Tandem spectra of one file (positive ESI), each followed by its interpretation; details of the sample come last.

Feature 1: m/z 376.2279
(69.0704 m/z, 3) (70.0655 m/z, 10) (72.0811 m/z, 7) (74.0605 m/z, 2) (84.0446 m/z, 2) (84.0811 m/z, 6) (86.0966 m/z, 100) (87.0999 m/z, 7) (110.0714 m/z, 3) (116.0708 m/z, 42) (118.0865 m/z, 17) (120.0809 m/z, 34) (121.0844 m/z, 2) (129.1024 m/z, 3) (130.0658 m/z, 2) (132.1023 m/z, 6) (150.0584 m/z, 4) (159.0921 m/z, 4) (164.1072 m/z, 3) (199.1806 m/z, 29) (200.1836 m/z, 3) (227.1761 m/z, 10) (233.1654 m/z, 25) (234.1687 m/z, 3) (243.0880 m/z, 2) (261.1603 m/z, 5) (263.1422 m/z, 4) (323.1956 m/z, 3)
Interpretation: Small ions: 120.0809 C8H10N+, 118.0865 C5H12NO2+, 116.0708 C5H10NO2+, 86.0966 C5H12N+, 84.0811 C5H10N+, 72.0811 C4H10N+, 70.0655 C4H8N+. Possible markers: 120.0809 (phenylalanine immonium), 86.0966 (leucine or isoleucine immonium). Retention time: 134 s.

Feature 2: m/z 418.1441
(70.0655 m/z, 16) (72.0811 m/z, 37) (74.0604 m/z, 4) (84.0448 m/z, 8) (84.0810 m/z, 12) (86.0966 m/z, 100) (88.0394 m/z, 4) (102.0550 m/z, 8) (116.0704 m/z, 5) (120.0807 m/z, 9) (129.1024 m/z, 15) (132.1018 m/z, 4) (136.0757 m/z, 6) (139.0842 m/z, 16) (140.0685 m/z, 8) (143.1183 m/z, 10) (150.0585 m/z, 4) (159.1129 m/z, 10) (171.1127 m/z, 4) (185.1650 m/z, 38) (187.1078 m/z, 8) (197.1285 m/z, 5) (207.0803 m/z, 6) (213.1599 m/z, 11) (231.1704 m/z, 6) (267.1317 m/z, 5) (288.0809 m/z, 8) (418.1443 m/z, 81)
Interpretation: Ranked ion formulas (unconfirmed): C16H24N3O10+ 0.10. Small ions: 120.0807 C8H10N+, 102.0550 C4H8NO2+, 86.0966 C5H12N+, 84.0810 C5H10N+, 84.0448 C4H6NO+, 72.0811 C4H10N+, 70.0655 C4H8N+. Possible markers: 86.0966 (leucine or isoleucine immonium), 70.0655 (proline immonium). Retention time: 128 s.

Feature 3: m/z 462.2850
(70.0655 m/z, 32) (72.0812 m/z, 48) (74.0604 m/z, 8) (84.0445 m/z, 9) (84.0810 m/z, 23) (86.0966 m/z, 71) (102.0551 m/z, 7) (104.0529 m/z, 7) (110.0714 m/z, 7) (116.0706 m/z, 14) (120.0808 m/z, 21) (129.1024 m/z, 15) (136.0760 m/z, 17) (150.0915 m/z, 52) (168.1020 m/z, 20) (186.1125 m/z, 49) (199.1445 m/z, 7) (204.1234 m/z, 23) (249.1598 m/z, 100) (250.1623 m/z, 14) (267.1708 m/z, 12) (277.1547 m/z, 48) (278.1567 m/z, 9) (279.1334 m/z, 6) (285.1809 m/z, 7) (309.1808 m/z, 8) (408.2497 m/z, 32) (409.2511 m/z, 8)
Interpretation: Small ions: 120.0808 C8H10N+, 116.0706 C5H10NO2+, 102.0551 C4H8NO2+, 86.0966 C5H12N+, 84.0810 C5H10N+, 84.0445 C4H6NO+, 74.0604 C3H8NO+, 72.0812 C4H10N+, 70.0655 C4H8N+. Possible markers: 120.0808 (phenylalanine immonium), 86.0966 (leucine or isoleucine immonium), 84.0810 (lysine or pipecolate immonium). Retention time: 133 s.

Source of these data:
Species: Mus musculus
Mass spectrometer: Q Exactive
Study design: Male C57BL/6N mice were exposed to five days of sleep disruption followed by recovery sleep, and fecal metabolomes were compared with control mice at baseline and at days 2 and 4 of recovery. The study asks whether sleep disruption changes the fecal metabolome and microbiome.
Strain: C57BL/6N
Method: C18 UHPLC, Q Exactive, positive mode
Material: feces
Study: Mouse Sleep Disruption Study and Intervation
